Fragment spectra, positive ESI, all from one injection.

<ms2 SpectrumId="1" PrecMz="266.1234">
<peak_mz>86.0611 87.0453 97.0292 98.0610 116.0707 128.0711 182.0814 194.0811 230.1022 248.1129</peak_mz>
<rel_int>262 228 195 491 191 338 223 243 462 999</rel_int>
<ann>"C4H8NO+" "C4H7O2+" "C5H5O2+" "C5H8NO+" "C5H10NO2+" "C6H10NO2+" "C9H12NO3+ (CH8O4 lost)" "C10H12NO3+ (H8O4 lost)" "C10H16NO5+ (2 H2O lost)" ""</ann>
</ms2>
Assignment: Ion C10H20NO7+, likely [M+H]+ of C10H19NO7; structure open. Class: Carboxylic acids and derivatives. It comes off at 16 s.
Structure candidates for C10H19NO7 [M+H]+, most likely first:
- 1-[(3-carboxypropyl)amino]-1-deoxy-fructofuranose, O=C(O)CCCNCC1(O)OC(CO)C(O)C1O, p=0.30
- O=C(O)CCCNCC1(O)OCC(O)C(O)C1O, p=0.09
- O=C(O)CCCNC1C(O)OC(CO)C(O)C1O, p=0.06
- O=C(O)CCCNCC(=O)C(O)C(O)C(O)CO, p=0.04
- O=C(O)CCCNCC1OC(O)(CO)C(O)C1O, p=0.03
- none of these, p=0.48

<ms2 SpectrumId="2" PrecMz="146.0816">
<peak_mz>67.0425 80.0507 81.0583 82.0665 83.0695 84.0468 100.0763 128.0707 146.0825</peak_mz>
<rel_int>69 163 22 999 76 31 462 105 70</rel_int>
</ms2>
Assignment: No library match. No confident formula. Neutral losses: H2O to 128.0707, CH2O2 to 100.0763, CH2O2 + H2O to 82.0665. Low-mass fragments fit 100.0763 C5H10NO+. It comes off at 17 s.

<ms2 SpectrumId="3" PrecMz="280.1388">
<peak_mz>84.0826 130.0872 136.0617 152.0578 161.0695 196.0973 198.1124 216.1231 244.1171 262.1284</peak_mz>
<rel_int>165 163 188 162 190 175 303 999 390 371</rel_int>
<ann>"" "C6H12NO2+" "C4H10NO4+" "" "" "C10H14NO3+ (CH8O4 lost)" "C10H16NO3+ (CH6O4 lost)" "C10H18NO4+ (CH2O2 + H2O lost)" "" ""</ann>
</ms2>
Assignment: Ion C11H22NO7+, likely [M+H]+ of C11H21NO7; structure open. A better scan would help confirm this. It comes off at 22 s.
Structure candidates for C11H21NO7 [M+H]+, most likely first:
- N-(1-Deoxy-1-fructosyl)valine, CC(C)C(NCC1(O)OC(CO)C(O)C1O)C(=O)O, p=0.07
- CC(C)C(NCC(=O)C(O)C(O)C(O)CO)C(=O)O, p=0.06
- N-(1-deoxy-fructopyranos-1-yl)-valine betaine, CC(C)C(NCC1(O)OCC(O)C(O)C1O)C(=O)O, p=0.05
- none of these, p=0.82

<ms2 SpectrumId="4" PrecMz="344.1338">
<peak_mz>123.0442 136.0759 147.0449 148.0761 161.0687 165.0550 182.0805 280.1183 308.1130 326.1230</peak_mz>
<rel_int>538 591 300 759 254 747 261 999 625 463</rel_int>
<ann>"C7H7O2+" "C8H10NO+" "C9H7O2+" "C9H10NO+" "" "C9H9O3+" "" "C14H18NO5+ (CH2O2 + H2O lost)" "C15H18NO6+ (2 H2O lost)" ""</ann>
</ms2>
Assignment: [M+H]+ of C15H21NO8; probably N-Fructosyl tyrosine, O=C(O)C(Cc1ccc(O)cc1)NCC1(O)OC(CO)C(O)C1O or a near isomer. Class: Carboxylic acids and derivatives. It comes off at 22 s.
Structure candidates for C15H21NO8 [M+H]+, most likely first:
- N-(1-deoxy-fructopyranos-1-yl)-tyrosine betaine, O=C(O)C(Cc1ccc(O)cc1)NCC1(O)OCC(O)C(O)C1O, p=0.16
- N-Fructosyl tyrosine, O=C(O)C(Cc1ccc(O)cc1)NCC1(O)OC(CO)C(O)C1O, p=0.16
- O=C(O)C(Cc1ccc(O)cc1)NCC(=O)C(O)C(O)C(O)CO, p=0.04
- none of these, p=0.64

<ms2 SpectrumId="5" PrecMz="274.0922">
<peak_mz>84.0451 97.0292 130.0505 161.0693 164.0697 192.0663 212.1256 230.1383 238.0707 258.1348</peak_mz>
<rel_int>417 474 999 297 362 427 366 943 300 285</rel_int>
<ann>"C4H6NO+" "C5H5O2+" "C5H8NO3+" "" "" "C10H10NO3+ (CH6O4 lost)" "" "" "" ""</ann>
</ms2>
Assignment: Ion formula C11H16NO7+; adduct and structure open. A better scan would help confirm this. It comes off at 23 s.
Structure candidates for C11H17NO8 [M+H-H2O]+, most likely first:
- O=C(O)C1CCC(=O)N1CC1(O)OCC(O)C(O)C1O, p=0.07
- N-Fructosyl pyroglutamate, O=C(O)C1CCC(=O)N1CC1(O)OC(CO)C(O)C1O, p=0.06
- none of these, p=0.87

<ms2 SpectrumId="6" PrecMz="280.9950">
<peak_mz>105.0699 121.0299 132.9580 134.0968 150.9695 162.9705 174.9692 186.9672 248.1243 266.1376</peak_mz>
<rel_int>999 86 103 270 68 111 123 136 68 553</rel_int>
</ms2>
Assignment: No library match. No confident formula. It comes off at 50 s.

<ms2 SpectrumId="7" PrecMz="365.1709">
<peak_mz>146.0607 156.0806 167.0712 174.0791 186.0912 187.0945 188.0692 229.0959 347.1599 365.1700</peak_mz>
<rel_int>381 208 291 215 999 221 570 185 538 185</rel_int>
<ann>"C9H8NO+" "C11H10N+" "C9H11O3+" "C10H10N2O+•" "C12H12NO+" "" "" "C10H15NO5+•" "" "C18H25N2O6+ (precursor)"</ann>
</ms2>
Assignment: Best ion formula, uncertain: C18H25N2O6+. It comes off at 60 s.

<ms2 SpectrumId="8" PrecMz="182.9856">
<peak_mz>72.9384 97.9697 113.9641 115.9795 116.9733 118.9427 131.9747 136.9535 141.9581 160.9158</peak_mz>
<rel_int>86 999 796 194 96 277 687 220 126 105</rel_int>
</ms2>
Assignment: Likely inorganic or metal-containing ion. It comes off at 141 s.

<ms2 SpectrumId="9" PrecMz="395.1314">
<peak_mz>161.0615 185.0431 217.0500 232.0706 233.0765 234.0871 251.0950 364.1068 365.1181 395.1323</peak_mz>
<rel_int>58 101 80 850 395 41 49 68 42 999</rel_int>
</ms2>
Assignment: Best ion formula, uncertain: C15H19N6O7+. This ion alone may not settle the call. It comes off at 162 s.

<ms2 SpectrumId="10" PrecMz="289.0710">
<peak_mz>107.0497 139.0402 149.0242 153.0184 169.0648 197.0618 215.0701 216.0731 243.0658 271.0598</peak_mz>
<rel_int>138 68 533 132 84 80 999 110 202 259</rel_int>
<ann>"C7H7O+" "C7H7O3+" "C8H5O3+" "C7H5O4+" "C12H9O+" "" "C13H11O3+ (C2H2O3 lost)" "" "C14H11O4+ (CH2O2 lost)" ""</ann>
</ms2>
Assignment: Likely Dihydrokaempferol, O=C1c2c(O)cc(O)cc2OC(c2ccc(O)cc2)C1O (C15H12O6, [M+H]+). Class: Flavonoids. It comes off at 173 s.
Structure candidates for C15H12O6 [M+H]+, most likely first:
- Dihydrokaempferol, O=C1c2c(O)cc(O)cc2OC(c2ccc(O)cc2)C1O, p=0.71
- none of these, p=0.29

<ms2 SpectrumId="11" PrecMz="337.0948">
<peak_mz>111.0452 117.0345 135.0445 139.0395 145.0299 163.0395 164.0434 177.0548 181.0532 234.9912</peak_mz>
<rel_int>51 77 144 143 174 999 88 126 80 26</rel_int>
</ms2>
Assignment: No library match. Tentative formulas, best first: C15H18N2O5P+, score 0.14. Low-mass fragments fit 139.0395 C7H7O3+. It comes off at 174 s.

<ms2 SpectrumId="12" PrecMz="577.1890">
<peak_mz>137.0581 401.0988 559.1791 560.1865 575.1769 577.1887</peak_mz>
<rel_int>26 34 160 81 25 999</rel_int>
<ann>"C6H10NaO2+" "" "C26H32NaO12+ (H2O lost)" "C26H33NaO12+•" "" "C26H34NaO13+ (precursor)"</ann>
</ms2>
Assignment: Best ion formula, uncertain: C26H34NaO13+. A better scan would help confirm this. It comes off at 176 s.

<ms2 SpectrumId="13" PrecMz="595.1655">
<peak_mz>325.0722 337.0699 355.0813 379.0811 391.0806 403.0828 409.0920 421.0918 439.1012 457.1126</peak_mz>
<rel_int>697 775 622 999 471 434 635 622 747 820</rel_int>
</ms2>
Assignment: Ion formula C27H31O15+; adduct and structure open. It comes off at 177 s.

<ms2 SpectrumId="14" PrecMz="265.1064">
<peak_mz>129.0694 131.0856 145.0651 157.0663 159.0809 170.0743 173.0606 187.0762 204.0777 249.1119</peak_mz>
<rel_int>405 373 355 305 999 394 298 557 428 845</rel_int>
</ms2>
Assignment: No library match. No confident formula. Low-mass fragments fit 131.0856 C10H11+. It comes off at 195 s.

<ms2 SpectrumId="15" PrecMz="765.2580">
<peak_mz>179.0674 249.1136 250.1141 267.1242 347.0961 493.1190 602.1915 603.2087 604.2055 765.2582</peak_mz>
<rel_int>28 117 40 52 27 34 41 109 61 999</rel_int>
<ann>"" "C14H17O4+" "" "C14H19O5+" "C12H20NaO10+" "" "" "" "" "C34H46NaO18+ (precursor)"</ann>
</ms2>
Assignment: [M+Na]+ of C34H46O18; probably Eleutheroside E, COc1cc(C2OCC3C(c4cc(OC)c(OC5OC(CO)C(O)C(O)C5O)c(OC)c4)OCC23)cc(OC)c1OC1OC(CO)C(O)C(O)C1O or a near isomer. Class: Lignan glycosides. It comes off at 195 s.
Structure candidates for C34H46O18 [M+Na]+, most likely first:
- Eleutheroside E, COc1cc(C2OCC3C(c4cc(OC)c(OC5OC(CO)C(O)C(O)C5O)c(OC)c4)OCC23)cc(OC)c1OC1OC(CO)C(O)C(O)C1O, p=0.74
- none of these, p=0.26

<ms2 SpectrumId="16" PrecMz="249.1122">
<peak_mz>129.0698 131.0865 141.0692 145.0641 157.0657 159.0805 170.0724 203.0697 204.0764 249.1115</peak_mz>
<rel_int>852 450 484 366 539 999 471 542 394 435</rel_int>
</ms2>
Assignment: Best ion formula, uncertain: C14H17O4+. The call may need more than this one scan. It comes off at 196 s.

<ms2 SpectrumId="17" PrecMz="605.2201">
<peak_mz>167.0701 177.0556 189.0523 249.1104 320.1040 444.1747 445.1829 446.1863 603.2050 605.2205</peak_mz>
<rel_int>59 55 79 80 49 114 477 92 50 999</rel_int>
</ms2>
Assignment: Ion formula C28H38NaO13+; adduct and structure open. It comes off at 197 s.

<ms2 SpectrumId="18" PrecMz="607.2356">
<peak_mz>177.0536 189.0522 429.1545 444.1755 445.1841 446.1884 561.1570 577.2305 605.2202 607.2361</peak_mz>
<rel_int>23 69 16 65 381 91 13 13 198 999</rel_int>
<ann>"C8H10NaO3+" "C9H10NaO3+" "C21H26NaO8+" "C22H29NaO8+•" "C22H30NaO8+" "" "" "" "" "C28H40NaO13+ (precursor)"</ann>
</ms2>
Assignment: Tentatively COc1cc(CC(CO)C(CO)Cc2cc(OC)c(OC3OC(CO)C(O)C(O)C3O)c(OC)c2)cc(OC)c1O or a related isomer (C28H40O13, [M+Na]+). Class: Lignan glycosides. It comes off at 198 s.
Structure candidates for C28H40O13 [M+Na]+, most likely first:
- COc1cc(CC(CO)C(CO)Cc2cc(OC)c(OC3OC(CO)C(O)C(O)C3O)c(OC)c2)cc(OC)c1O, p=0.41
- COc1cc(CC(CO)C(COC2OC(CO)C(O)C(O)C2O)Cc2cc(OC)c(O)c(OC)c2)cc(OC)c1O, p=0.18
- COCC(Cc1cc(OC)c(O)c(OC)c1)C(COC1OC(CO)C(O)C(O)C1O)Cc1cc(O)c(O)c(OC)c1, p=0.03
- none of these, p=0.38

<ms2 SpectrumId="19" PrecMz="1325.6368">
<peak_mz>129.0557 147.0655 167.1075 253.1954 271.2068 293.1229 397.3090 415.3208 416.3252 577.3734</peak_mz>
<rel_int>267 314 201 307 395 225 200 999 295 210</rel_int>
<ann>"C6H9O3+" "C6H11O4+" "C10H15O2+" "C19H25+" "C19H27O+" "" "" "C27H43O3+" "" ""</ann>
</ms2>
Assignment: Tentatively CC1CCC2(OC1)OC1CC3C4CC=C5CC(OC6OC(CO)C(OC7OC(CO)C(O)C(OC8OCC(O)C(O)C8O)C7OC7OC(CO)C(OC8OC(C)C(OC9OC(C)C(O)C(O)C9O)C(O)C8O)C(O)C7O)C(O)C6O)CCC5(C)C4CCC3(C)C1C2C or a related isomer (C62H100O30, [M+H]+). It comes off at 249 s.
Structure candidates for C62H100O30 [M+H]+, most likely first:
- CC1CCC2(OC1)OC1CC3C4CC=C5CC(OC6OC(CO)C(OC7OC(CO)C(O)C(O)C7OC7OC(CO)C(OC8OC(C)C(OC9OC(C)C(O)C(O)C9O)C(O)C8O)C(OC8OCC(O)C(O)C8O)C7O)C(O)C6O)CCC5(C)C4CCC3(C)C1C2C, p=0.12
- CC1CCC2(OC1)OC1CC3C4CC=C5CC(OC6OC(CO)C(OC7OC(CO)C(O)C(OC8OCC(O)C(O)C8O)C7OC7OC(CO)C(OC8OC(C)C(OC9OC(C)C(O)C(O)C9O)C(O)C8O)C(O)C7O)C(O)C6O)CCC5(C)C4CCC3(C)C1C2C, p=0.07
- none of these, p=0.81

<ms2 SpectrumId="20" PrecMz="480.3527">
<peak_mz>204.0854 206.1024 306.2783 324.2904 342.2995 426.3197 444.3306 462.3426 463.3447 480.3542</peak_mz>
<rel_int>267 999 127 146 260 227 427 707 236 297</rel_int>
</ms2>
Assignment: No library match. No confident formula. Neutral losses: H2O to 462.3426. It comes off at 348 s.

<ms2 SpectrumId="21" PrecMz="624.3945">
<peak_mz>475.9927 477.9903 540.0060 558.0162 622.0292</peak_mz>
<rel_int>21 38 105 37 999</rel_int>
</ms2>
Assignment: Best ion formula, uncertain: C28H59NNaO12+. This ion alone may not settle the call. Much of the strong signal is not assigned to this ion. It comes off at 348 s.

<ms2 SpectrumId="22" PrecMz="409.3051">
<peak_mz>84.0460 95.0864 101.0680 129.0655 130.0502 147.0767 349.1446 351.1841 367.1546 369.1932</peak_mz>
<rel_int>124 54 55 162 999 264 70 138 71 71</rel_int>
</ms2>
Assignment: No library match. No confident formula. Low-mass fragments fit 147.0767 C5H11N2O3+, 130.0502 C5H8NO3+, 95.0864 C7H11+. It comes off at 407 s.

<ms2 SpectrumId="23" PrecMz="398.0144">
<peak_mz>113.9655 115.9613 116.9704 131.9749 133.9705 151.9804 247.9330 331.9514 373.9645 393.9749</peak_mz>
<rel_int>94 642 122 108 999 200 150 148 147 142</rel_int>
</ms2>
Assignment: Likely inorganic or metal-containing ion. It comes off at 748 s.

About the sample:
Source given for the study: food metagenome
Instrument: maXis
Study design: Untargeted LC-MS/MS metabolomics of simple and complex foods extracted in ethanol, part of a global food survey (plate 1). Samples were run at different dilutions alongside solvent blanks and standard mixes.
Preparation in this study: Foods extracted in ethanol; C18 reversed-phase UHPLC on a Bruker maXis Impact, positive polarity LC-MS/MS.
Material: food
Dose: 25x dilution
Extract: ethanol
Method: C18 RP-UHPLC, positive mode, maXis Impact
Study: FOOD Project - Plate 1
Tags: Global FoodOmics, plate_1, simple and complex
